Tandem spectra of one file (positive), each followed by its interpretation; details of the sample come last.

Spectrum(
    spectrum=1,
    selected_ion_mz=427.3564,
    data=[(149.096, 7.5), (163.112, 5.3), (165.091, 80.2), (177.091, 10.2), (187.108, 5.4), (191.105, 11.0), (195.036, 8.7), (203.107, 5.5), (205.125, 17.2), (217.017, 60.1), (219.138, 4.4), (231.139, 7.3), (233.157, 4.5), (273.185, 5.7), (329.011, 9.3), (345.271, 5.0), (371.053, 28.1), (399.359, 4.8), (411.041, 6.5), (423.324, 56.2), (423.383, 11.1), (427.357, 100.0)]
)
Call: Fragment formulas: 273.185 C18H25O2+, 231.139 C15H19O2+, 203.107 C13H15O2+, 177.091 C11H13O2+, 165.091 C10H13O2+, 149.096 C10H13O+. Ion C29H47O2+, likely [M+H]+ of C29H46O2; structure open. RT 10.9 min.

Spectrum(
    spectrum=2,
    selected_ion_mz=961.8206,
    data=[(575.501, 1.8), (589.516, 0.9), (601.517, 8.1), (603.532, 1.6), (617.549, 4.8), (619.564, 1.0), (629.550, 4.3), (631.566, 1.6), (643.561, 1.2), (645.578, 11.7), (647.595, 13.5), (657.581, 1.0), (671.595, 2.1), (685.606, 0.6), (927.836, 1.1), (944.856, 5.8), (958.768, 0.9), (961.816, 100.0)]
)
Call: Ion formula probably C63H109O6+. RT 10.9 min.

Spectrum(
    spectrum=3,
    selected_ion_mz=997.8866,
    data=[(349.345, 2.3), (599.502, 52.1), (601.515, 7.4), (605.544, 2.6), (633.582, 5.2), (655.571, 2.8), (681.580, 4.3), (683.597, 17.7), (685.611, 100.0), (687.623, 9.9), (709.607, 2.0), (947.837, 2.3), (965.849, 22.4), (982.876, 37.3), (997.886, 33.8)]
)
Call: Ion formula probably C63H117N2O6+. Another ion of the same compound would help confirm this. RT 10.9 min.

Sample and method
Organism: Rattus norvegicus
Preparation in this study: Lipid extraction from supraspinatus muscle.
Setting: right shoulder
Health: rotator cuff tear
Time: 60 days after surgery
Material: supraspinatus muscle
Project: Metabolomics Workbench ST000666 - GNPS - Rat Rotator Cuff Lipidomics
